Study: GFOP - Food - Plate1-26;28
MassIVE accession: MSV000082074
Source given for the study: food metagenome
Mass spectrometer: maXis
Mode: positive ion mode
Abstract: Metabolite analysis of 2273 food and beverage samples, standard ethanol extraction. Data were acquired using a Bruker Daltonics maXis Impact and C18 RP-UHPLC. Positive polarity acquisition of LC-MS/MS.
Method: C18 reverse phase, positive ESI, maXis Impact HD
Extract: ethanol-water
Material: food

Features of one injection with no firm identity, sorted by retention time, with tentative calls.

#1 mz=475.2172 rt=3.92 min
> 107.0854 0.056 [C8H11+];
> 109.0648 0.037;
> 109.1003 0.032;
> 121.0644 0.021;
> 121.1018 0.026;
> 123.0799 0.045 [C8H11O+];
> 127.0389 0.024;
> 133.0999 0.031;
> 135.0803 0.036;
> 137.0957 1.000 [C9H13O+];
> 138.0993 0.122;
> 145.0490 0.022;
> 147.0434 0.029;
> 147.1189 0.031;
> 149.0955 0.075 [C10H13O+];
> 151.1101 0.024;
> 153.0910 0.051 [C9H13O2+];
> 161.1325 0.030;
> 163.1489 0.021;
> 173.1326 0.024;
> 189.1252 0.045;
> 191.1434 0.068 [C13H19O+];
> 207.1382 0.107 [C13H19O2+];
> 209.1538 0.067 [C13H21O2+]
Annotation: Ion formula probably C22H35O11+. (p = 0.83)

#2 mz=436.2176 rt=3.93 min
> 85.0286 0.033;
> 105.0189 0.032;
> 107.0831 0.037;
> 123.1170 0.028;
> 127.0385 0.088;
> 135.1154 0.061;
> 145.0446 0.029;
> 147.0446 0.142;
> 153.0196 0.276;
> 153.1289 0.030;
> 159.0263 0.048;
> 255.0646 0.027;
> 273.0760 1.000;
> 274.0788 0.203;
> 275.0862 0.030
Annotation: Composition C19H34NO10+; not identified further. Another ion of the same compound would help confirm this. Some main peaks are unassigned, so the spectrum may be mixed.

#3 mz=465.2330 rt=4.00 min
> 107.0858 0.042 [C8H11+];
> 129.0693 0.199 [C10H9+];
> 131.0503 0.065;
> 133.0468 0.075;
> 133.0682 0.046;
> 135.1168 0.170 [C10H15+];
> 143.0846 0.102 [C11H11+];
> 145.0273 0.059 [C9H5O2+];
> 145.0634 0.091;
> 153.1270 0.120 [C10H17O+];
> 156.0925 0.047;
> 157.0645 0.656 [C11H9O+];
> 158.0711 0.190;
> 166.0757 0.046;
> 170.0727 0.048;
> 171.0800 0.219 [C12H11O+];
> 171.1167 0.167 [C13H15+];
> 172.0849 0.035;
> 172.1194 0.046;
> 177.0542 0.200 [C10H9O3+];
> 181.1006 0.060 [C14H13+];
> 184.0878 0.289 [C13H12O+•];
> 185.0943 0.045;
> 199.1114 1.000 [C14H15O+];
> 200.1148 0.196;
> 285.0732 0.044;
> 303.0873 0.041;
> 343.0822 0.036
Annotation: Composition C21H37O11+; not identified further. This scan alone may not settle the call. (p = 0.93)

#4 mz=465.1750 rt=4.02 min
> 97.0306 0.045;
> 129.0697 0.247 [C10H9+];
> 130.0756 0.049;
> 131.0491 0.098 [C9H7O+];
> 133.0660 0.059;
> 135.1143 0.094;
> 137.1276 0.039;
> 143.0857 0.099 [C11H11+];
> 145.0271 0.059;
> 145.0637 0.103 [C10H9O+];
> 153.1273 0.056 [C10H17O+];
> 155.1407 0.159;
> 156.0939 0.042;
> 157.0650 0.667 [C11H9O+];
> 158.0719 0.194 [C11H10O+•];
> 166.0780 0.058;
> 170.0726 0.071;
> 171.0791 0.212;
> 171.1157 0.203 [C13H15+];
> 177.0541 0.202 [C10H9O3+];
> 181.1017 0.078 [C14H13+];
> 184.0882 0.246 [C13H12O+•];
> 185.0919 0.037;
> 199.1113 1.000 [C14H15O+];
> 200.1147 0.149;
> 301.0720 0.040;
> 303.0837 0.070;
> 313.0670 0.041
Annotation: Ion formula probably C23H29O10+. Class: Fatty Acyls. (p = 0.79)

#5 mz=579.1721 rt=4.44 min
> 97.0275 0.058 [C5H5O2+];
> 109.0309 0.046;
> 127.0394 0.163 [C6H7O3+];
> 145.0272 0.150;
> 153.0170 0.070;
> 177.0545 1.000 [C10H9O3+];
> 178.0601 0.070;
> 192.0309 0.047;
> 195.0294 0.038;
> 207.0655 0.042 [C11H11O4+];
> 273.0768 0.391;
> 274.0790 0.043;
> 331.0783 0.052;
> 333.0618 0.078;
> 333.0973 0.041 [C17H17O7+];
> 420.1433 0.055;
> 443.1899 0.044;
> 577.2255 0.164
Annotation: Ion formula probably C27H31O14+. (p = 0.85)

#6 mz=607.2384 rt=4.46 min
> 127.0380 0.052 [C6H7O3+];
> 131.0526 0.021;
> 147.0434 0.050 [C9H7O2+];
> 153.0182 0.168 [C7H5O4+];
> 171.0293 0.027;
> 175.0391 0.277 [C10H7O3+];
> 176.0387 0.030;
> 177.0534 0.088;
> 207.0650 1.000 [C11H11O4+];
> 208.0661 0.138;
> 261.0399 0.022;
> 301.0661 0.023;
> 303.0852 0.506 [C16H15O6+];
> 304.0836 0.060;
> 351.1126 0.050 [C10H23O13+];
> 352.1085 0.021;
> 359.1115 0.039;
> 369.1144 0.043
Annotation: C30H39O13+; most likely C30H38O13 as [M+H]+. No structure assigned. (p = 0.74)

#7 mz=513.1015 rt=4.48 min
> 117.0332 0.042 [C8H5O+];
> 139.0391 1.000 [C7H7O3+];
> 140.0430 0.086;
> 145.0275 0.180 [C9H5O2+];
> 149.0562 0.043 [C7H10NaO2+];
> 177.0547 0.619 [C10H9O3+];
> 178.0603 0.089;
> 187.0202 0.049 [C5H8NaO6+];
> 199.0355 0.164 [C10H8NaO3+];
> 237.1494 0.240;
> 337.0554 0.553 [C15H13O9+];
> 338.0558 0.061
Annotation: C23H22NaO12+; most likely C23H22O12 as [M+Na]+. No structure assigned. Another ion of the same compound would help confirm this. (p = 0.80)

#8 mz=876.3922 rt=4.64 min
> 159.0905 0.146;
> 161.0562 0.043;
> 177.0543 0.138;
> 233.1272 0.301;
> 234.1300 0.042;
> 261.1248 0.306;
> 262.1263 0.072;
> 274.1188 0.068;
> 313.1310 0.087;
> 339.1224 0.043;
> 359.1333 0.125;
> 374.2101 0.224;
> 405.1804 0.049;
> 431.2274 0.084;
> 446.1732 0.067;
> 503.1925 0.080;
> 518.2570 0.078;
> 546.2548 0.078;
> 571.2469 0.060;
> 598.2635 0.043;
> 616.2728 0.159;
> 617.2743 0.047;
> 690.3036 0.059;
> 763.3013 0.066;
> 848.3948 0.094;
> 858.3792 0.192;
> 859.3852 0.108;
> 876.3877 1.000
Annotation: Losses from the precursor: H2O to 858.3792, CO to 848.3948.

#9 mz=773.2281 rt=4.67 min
> 111.0446 0.035;
> 153.0179 0.029;
> 163.0385 1.000 [C9H7O3+];
> 164.0421 0.081;
> 177.0539 0.033;
> 229.0864 0.033;
> 273.0747 0.051 [C15H13O5+];
> 291.0873 0.095;
> 303.0859 0.152 [C16H15O6+];
> 309.0963 0.452 [C15H17O7+];
> 310.0999 0.084
Annotation: Tentatively COc1ccc(C2CC(=O)c3c(O)cc(OC4OC(COC5OC(C)C(O)C(O)C5O)C(O)C(OC(=O)C=Cc5ccc(O)c(O)c5)C4O)cc3O2)cc1O or a related isomer (C37H40O18, [M+H]+). (p = 0.51)

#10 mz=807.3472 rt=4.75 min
> 166.0861 0.093 [C9H12NO2+];
> 204.0648 0.153 [C11H10NO3+];
> 325.1189 0.157 [C18H17N2O4+];
> 337.1179 0.247 [C19H17N2O4+];
> 357.1459 0.164 [C22H19N3O2+•];
> 448.1870 0.152 [C25H26N3O5+];
> 449.1927 0.131 [C22H29N2O8+];
> 450.1979 0.120 [C19H32NO11+];
> 460.1864 0.190 [C26H26N3O5+];
> 490.1970 0.545 [C27H28N3O6+];
> 491.2031 0.252;
> 492.2139 0.195;
> 522.2247 0.208;
> 523.2275 0.091;
> 595.2584 0.114;
> 612.2573 0.110;
> 613.2672 1.000;
> 614.2692 0.442;
> 615.2719 0.095;
> 645.2915 0.244 [C35H41N4O8+];
> 652.2516 0.281;
> 653.2549 0.262 [C33H39N3O11+•];
> 654.2612 0.148;
> 684.2751 0.231 [C34H42N3O12+];
> 685.2793 0.175;
> 775.3180 0.592 [C40H47N4O12+];
> 776.3236 0.267;
> 807.3414 0.266 [C41H51N4O13+ (precursor)]
Annotation: Tentatively C=CC1=C(C)C(Cc2[nH]c(C3c4[nH]c(Cc5[nH]c(C=O)c(C)c5CCOC5OC(CO)C(O)C(O)C5O)c(C)c4C(=O)C3C(=O)OC)c(CCC(=O)O)c2C)NC1=O or a related isomer (C41H50N4O13, [M+H]+). Class: Tetrapyrroles and derivatives. (p = 0.62).
Chance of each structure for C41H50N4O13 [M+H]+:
C=CC1=C(C)C(Cc2[nH]c(C3c4[nH]c(Cc5[nH]c(C=O)c(C)c5CCOC5OC(CO)C(O)C(O)C5O)c(C)c4C(=O)C3C(=O)OC)c(CCC(=O)O)c2C)NC1=O (0.62)
none of these (0.38)

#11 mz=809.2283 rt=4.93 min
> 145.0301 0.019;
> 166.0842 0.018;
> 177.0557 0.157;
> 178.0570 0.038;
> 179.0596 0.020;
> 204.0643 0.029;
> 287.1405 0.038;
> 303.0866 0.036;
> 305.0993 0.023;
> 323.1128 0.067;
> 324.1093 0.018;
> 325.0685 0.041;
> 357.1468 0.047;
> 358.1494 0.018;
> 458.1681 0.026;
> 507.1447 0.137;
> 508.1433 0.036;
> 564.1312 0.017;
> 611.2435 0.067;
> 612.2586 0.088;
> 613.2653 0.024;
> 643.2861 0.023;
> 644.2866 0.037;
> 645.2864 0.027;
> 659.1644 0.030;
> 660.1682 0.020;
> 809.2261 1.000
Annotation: Composition C38H42NaO18+; not identified further. Another ion of the same compound would help confirm this.

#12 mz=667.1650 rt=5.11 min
> 145.0284 0.165 [C9H5O2+];
> 177.0546 1.000 [C10H9O3+];
> 178.0576 0.130;
> 622.0279 0.156
Annotation: Ion formula probably C33H31O15+. (p = 0.60)

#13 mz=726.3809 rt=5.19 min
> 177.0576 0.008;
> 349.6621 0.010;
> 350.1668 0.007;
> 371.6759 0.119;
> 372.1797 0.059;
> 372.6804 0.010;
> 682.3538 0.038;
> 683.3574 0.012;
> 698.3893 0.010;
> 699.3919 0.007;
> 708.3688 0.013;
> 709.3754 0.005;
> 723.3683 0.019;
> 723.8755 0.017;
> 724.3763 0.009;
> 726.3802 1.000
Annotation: Composition C34H53N7NaO9+; not identified further. Another ion of the same compound would help confirm this.

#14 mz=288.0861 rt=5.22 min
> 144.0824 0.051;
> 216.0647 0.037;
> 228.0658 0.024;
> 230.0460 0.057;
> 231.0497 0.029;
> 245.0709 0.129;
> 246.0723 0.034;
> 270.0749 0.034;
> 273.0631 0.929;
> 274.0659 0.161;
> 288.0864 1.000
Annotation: Formula candidates: C15H14NO5+ (score 0.90, explains 49%). Top candidate: [M+H]+ of C15H13NO5.

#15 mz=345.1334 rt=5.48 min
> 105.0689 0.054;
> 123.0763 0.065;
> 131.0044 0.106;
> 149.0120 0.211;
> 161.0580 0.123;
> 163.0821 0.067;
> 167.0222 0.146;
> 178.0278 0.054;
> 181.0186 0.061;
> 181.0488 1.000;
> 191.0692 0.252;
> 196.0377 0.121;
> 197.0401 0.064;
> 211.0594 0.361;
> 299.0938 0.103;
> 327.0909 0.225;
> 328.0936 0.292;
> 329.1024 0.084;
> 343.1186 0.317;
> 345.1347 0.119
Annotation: Composition C19H21O6+; not identified further. This scan alone may not settle the call.
